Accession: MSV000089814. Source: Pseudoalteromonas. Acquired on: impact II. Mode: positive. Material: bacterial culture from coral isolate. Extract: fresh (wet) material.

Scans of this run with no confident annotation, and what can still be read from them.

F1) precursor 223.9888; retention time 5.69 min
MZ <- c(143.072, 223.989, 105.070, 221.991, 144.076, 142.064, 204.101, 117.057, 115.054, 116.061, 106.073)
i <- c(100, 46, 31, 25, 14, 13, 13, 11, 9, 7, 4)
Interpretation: No formula scored well. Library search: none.

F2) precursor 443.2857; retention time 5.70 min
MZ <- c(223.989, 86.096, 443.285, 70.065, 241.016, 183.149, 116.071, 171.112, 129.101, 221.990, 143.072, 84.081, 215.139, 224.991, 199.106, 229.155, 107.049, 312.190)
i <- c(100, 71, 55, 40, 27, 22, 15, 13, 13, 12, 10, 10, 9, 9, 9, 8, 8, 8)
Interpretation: Best ion formula, uncertain: C21H39N4O6+. This ion alone may not settle the call.
Peaks:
  m/z 443.285 C21H39N4O6+ (precursor)
  m/z 312.190 C15H26N3O4+
  m/z 229.155 C11H21N2O3+
  m/z 215.139 C10H19N2O3+
  m/z 183.149 C10H19N2O+
  m/z 171.112 C8H15N2O2+
  m/z 129.101 C6H13N2O+
  m/z 116.071 C5H10NO2+
  m/z 107.049 C7H7O+
  m/z 86.096 C5H12N+
  m/z 84.081 C5H10N+
  m/z 70.065 C4H8N+

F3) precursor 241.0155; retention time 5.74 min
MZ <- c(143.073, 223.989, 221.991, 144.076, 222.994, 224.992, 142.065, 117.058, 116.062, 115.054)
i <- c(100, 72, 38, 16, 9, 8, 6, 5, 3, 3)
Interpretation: Likely formula C10H11BrN2 ([M+H]+, ion C10H12BrN2+). The selected precursor is its M+2 isotope peak.

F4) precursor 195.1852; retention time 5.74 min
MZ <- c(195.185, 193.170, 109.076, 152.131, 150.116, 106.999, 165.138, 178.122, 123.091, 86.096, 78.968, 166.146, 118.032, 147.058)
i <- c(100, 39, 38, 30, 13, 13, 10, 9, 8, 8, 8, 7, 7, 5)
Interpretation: Composition C12H23N2+; not identified further.
Peaks:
  m/z 195.185 C12H23N2+ (precursor)
  m/z 165.138 C10H17N2+
  m/z 123.091 C7H11N2+
  m/z 109.076 C6H9N2+
  m/z 86.096 C5H12N+

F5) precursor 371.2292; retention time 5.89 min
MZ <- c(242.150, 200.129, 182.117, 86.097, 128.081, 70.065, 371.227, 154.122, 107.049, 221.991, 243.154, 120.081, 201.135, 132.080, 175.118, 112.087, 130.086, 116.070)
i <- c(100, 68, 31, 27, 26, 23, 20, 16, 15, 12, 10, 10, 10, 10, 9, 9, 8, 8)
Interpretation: Small ions: 132.080 C9H10N+, 130.086 C6H12NO2+, 120.081 C8H10N+, 116.070 C5H10NO2+, 112.087 C5H10N3+, 86.097 C5H12N+, 70.065 C4H8N+. Commonly read as 86.097 (leucine or isoleucine immonium), 70.065 (proline immonium), though other structures fit. No formula scored well. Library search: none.

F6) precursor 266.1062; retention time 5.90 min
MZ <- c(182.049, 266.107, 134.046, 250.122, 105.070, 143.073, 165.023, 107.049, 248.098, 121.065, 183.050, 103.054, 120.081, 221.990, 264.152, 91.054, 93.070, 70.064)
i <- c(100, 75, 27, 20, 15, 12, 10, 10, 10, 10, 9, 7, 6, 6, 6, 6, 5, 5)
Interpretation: Tentatively CSc1nc(NCC=C(C)CO)c2[nH]cnc2n1 (C11H15N5OS, [M+H]+). Class: Imidazopyrimidines.
Ranked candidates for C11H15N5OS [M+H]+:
  68% CSc1nc(NCC=C(C)CO)c2[nH]cnc2n1
  32% other
Peaks:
  m/z 266.107 C11H16N5OS+ (precursor)
  m/z 182.049 C6H8N5S+
  m/z 165.023 C6H5N4S+
  m/z 134.046 C5H4N5+
  m/z 121.065 C8H9O+
  m/z 120.081 C8H10N+
  m/z 107.049 C7H7O+
  m/z 105.070 C8H9+
  m/z 103.054 C8H7+
  m/z 93.070 C7H9+
  m/z 91.054 C7H7+
  m/z 70.064 C4H8N+

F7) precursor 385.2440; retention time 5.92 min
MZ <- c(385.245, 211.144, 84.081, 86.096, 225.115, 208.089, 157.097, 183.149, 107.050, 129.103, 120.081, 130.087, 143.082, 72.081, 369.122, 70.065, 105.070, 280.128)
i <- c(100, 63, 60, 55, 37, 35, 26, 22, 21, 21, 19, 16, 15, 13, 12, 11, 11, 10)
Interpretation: Best ion formula, uncertain: C18H33N4O5+.
Peaks:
  m/z 385.245 C18H33N4O5+ (precursor)
  m/z 225.115 C15H15NO+•
  m/z 211.144 C11H19N2O2+
  m/z 208.089 C15H12O+•
  m/z 183.149 C10H19N2O+
  m/z 157.097 C7H13N2O2+
  m/z 143.082 C6H11N2O2+
  m/z 130.087 C6H12NO2+
  m/z 129.103 C6H13N2O+
  m/z 120.081 C8H10N+
  m/z 107.050 C7H7O+
  m/z 105.070 C8H9+
  m/z 86.096 C5H12N+
  m/z 84.081 C5H10N+
  m/z 72.081 C4H10N+
  m/z 70.065 C4H8N+

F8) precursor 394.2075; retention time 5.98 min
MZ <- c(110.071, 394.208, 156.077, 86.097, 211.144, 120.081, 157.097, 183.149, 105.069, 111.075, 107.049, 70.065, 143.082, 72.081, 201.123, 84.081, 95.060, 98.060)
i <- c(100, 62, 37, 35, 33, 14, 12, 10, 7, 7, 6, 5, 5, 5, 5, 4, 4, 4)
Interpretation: Small ions: 157.097 C7H13N2O2+, 156.077 C6H10N3O2+, 120.081 C8H10N+, 110.071 C5H8N3+, 107.049 C7H7O+, 105.069 C8H9+, 86.097 C5H12N+. Commonly read as 110.071 (histidine immonium), 86.097 (leucine or isoleucine immonium), though other structures fit. Tentative formulas, best first: C18H28N5O5+ (90% of fragment height). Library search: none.
